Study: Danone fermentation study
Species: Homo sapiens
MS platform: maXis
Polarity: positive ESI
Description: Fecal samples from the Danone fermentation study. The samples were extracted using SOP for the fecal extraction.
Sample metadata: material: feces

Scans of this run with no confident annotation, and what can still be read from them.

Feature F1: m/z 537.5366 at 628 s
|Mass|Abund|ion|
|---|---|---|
|282.2798|100|C18H36NO+|
|537.5364|95|precursor|
|299.3061|30|C18H39N2O+|
|281.2941|23|C18H37N2+|
|283.2835|21||
|300.3086|5||
|284.2845|3||
|254.2477|2||
Result: [M+H]+ of C34H68N2O2; a weak lead is N-[2-(hexadecanoylamino)ethyl]hexadecanamide, CCCCCCCCCCCCCCCC(=O)NCCNC(=O)CCCCCCCCCCCCCCC or something close to it. Class: Fatty Acyls.
Possible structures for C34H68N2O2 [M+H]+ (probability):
  N-[2-(hexadecanoylamino)ethyl]hexadecanamide, CCCCCCCCCCCCCCCC(=O)NCCNC(=O)CCCCCCCCCCCCCCC: 68%
  other: 32%

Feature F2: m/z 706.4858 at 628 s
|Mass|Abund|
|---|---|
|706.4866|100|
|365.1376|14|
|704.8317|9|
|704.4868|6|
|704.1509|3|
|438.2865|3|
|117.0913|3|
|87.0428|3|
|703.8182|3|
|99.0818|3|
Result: Low-mass fragments fit 117.0913 C6H13O2+.

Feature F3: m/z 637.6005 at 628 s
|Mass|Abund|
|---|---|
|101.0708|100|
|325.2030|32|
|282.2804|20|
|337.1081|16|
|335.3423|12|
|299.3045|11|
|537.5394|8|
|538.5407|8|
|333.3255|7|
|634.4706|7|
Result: Reads as inorganic or metal-containing ion. A better scan would help confirm this.

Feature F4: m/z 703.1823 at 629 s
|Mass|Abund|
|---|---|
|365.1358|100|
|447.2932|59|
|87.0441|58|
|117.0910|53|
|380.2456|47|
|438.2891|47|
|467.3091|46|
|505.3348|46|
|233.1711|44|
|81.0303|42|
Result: Low-mass fragments fit 117.0910 C6H13O2+, 87.0441 C4H7O2+.

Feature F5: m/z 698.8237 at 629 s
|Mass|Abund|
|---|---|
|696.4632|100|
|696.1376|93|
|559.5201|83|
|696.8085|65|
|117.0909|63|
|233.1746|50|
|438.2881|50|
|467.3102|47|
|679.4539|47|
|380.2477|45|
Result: Not annotated.

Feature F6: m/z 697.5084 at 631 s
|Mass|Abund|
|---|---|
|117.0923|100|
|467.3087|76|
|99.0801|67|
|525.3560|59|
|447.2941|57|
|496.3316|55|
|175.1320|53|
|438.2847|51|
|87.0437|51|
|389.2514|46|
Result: Low-mass fragments fit 87.0437 C4H7O2+.

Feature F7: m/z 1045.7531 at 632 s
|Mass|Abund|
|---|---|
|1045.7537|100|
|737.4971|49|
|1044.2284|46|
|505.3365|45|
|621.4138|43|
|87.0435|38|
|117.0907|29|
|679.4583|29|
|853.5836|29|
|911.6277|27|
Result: Low-mass fragments fit 87.0435 C4H7O2+.

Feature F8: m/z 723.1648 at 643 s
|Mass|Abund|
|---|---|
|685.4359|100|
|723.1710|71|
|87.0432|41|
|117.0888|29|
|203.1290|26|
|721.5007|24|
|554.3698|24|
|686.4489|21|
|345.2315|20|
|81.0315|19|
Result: Low-mass fragments fit 87.0432 C4H7O2+.

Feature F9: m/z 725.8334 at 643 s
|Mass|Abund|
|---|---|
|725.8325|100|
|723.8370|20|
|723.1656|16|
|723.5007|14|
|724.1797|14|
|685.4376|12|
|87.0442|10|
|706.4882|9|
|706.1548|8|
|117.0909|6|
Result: Low-mass fragments fit 87.0442 C4H7O2+.

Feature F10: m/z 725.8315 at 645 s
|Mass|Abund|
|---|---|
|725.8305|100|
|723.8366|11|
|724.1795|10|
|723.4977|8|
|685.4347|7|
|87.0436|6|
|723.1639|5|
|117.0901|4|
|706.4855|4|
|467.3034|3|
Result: Low-mass fragments fit 87.0436 C4H7O2+.

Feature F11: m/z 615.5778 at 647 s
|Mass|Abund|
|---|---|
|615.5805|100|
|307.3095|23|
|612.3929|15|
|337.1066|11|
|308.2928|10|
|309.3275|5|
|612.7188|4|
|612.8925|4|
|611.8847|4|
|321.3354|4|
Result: Tentative composition C38H76N2NaO2+. Another ion of the same compound would help confirm this.

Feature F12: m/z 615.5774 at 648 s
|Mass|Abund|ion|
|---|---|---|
|615.5789|100|precursor|
|307.3083|20|C18H40N2Na+|
|308.2932|9||
|612.3805|5||
|612.5729|4||
|309.3058|3||
|612.4188|3||
|612.9007|3||
|87.0420|3||
|305.2931|3||
Result: Tentative composition C38H76N2NaO2+. Another ion of the same compound would help confirm this.

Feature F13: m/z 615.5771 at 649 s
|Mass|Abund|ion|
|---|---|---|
|615.5759|100|precursor|
|307.3074|9|C18H40N2Na+|
|308.2939|8|C20H38NO+|
|611.8884|3||
|612.3742|2||
|613.3388|2||
|512.6897|1||
|613.4250|1||
|309.3130|1||
|295.2872|1||
Result: Tentative composition C38H76N2NaO2+. Another ion of the same compound would help confirm this.

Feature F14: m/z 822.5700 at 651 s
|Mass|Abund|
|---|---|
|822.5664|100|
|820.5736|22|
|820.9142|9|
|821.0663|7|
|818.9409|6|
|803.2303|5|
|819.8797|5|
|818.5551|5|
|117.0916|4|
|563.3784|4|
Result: Low-mass fragments fit 117.0916 C6H13O2+.

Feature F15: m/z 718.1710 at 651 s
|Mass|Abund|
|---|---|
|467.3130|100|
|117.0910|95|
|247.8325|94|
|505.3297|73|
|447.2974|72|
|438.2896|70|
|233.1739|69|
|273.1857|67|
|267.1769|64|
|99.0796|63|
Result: Low-mass fragments fit 117.0910 C6H13O2+.

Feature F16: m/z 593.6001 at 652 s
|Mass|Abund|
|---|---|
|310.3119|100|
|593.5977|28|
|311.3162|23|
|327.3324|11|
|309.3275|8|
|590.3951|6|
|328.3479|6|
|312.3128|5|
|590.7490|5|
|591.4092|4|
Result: Tentative composition C38H77N2O2+. A better scan would help confirm this.

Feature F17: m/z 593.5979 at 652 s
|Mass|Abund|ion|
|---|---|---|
|310.3107|100|C20H40NO+|
|593.6012|82|precursor|
|311.3156|30||
|327.3379|15|C20H43N2O+|
|309.3266|14|C20H41N2+|
|328.3418|9||
|312.3178|5||
|591.4026|4||
|422.9660|4||
|590.4136|4||
Result: [M+H]+ of C38H76N2O2; a weak lead is CCCCCCCCCCCCCCCCCC(=O)NCCNC(=O)CCCCCCCCCCCCCCCCC or something close to it. A better scan would help confirm this.
Possible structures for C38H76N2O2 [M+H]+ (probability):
  CCCCCCCCCCCCCCCCCC(=O)NCCNC(=O)CCCCCCCCCCCCCCCCC: 66%
  CC(C)CCCCCCCCCCCCCCC(=O)NCCNC(=O)CCCCCCCCCCCCCCC(C)C: 6%
  other: 28%

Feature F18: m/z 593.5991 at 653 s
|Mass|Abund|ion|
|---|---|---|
|310.3101|100|C20H40NO+|
|593.5990|55|precursor|
|311.3128|21||
|327.3378|15|C20H43N2O+|
|309.3257|12|C20H41N2+|
|328.3390|12||
|310.2678|7||
|590.0693|7||
|590.5619|6||
|312.3162|5||
Result: [M+H]+ of C38H76N2O2; a weak lead is CCCCCCCCCCCCCCCCCC(=O)NCCNC(=O)CCCCCCCCCCCCCCCCC or something close to it. A better scan would help confirm this.
Possible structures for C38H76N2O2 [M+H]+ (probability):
  CCCCCCCCCCCCCCCCCC(=O)NCCNC(=O)CCCCCCCCCCCCCCCCC: 63%
  CC(C)CCCCCCCCCCCCCCC(=O)NCCNC(=O)CCCCCCCCCCCCCCC(C)C: 4%
  other: 33%

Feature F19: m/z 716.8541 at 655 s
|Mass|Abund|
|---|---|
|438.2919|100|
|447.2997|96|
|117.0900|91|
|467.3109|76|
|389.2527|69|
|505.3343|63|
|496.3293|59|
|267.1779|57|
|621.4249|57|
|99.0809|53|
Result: Low-mass fragments fit 99.0809 C6H11O+.

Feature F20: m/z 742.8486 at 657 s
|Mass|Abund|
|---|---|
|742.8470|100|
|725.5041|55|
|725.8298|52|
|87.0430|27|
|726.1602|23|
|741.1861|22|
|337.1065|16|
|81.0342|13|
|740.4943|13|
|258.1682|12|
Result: Low-mass fragments fit 87.0430 C4H7O2+, 81.0342 C5H5O+.

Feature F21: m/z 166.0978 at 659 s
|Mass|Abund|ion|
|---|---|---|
|166.0974|100|precursor|
|124.0864|97|C6H10N3+|
|125.0675|5||
|124.0135|5||
|84.0342|4||
|125.0903|4||
|124.1426|3||
|148.0813|3||
|85.0408|3||
Result: C8H12N3O+; most likely C8H11N3O as [M+H]+. No structure assigned. A better scan would help confirm this.
Possible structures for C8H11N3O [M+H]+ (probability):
  N-(4,6-dimethylpyrimidin-2-yl)acetamide, CC(=O)Nc1nc(C)cc(C)n1: 12%
  other: 88%

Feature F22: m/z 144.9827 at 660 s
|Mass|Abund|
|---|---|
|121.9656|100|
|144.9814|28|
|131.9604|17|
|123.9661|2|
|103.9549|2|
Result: Reads as inorganic or metal-containing ion.

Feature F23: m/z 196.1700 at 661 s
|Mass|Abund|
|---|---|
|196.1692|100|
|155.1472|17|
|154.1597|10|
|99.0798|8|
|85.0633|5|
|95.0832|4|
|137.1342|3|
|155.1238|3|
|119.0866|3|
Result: Composition C12H22NO+; not identified further. A better scan would help confirm this.

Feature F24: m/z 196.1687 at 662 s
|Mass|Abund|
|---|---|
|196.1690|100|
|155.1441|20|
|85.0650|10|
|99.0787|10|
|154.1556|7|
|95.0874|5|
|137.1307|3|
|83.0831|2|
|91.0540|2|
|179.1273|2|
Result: Composition C12H22NO+; not identified further. A better scan would help confirm this.

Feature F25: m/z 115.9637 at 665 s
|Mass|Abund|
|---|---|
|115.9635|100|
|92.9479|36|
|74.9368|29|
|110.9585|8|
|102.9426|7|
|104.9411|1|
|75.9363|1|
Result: Reads as inorganic or metal-containing ion.

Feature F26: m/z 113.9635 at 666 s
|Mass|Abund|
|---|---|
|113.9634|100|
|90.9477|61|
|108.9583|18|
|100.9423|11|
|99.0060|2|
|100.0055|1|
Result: Reads as inorganic or metal-containing ion.

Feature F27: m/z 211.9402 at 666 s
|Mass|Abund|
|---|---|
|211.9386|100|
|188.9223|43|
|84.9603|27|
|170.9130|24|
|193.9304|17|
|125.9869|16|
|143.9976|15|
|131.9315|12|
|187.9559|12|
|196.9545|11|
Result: Reads as inorganic or metal-containing ion.

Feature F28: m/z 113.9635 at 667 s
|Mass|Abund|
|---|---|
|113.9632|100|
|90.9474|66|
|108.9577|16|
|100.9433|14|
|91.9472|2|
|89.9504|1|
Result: Reads as inorganic or metal-containing ion.

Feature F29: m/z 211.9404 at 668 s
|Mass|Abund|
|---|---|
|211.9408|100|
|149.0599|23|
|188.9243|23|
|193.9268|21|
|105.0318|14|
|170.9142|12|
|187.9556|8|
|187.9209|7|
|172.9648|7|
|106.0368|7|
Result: Reads as inorganic or metal-containing ion.

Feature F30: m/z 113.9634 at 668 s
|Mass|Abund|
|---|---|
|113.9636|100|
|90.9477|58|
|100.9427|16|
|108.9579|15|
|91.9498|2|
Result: Reads as inorganic or metal-containing ion.
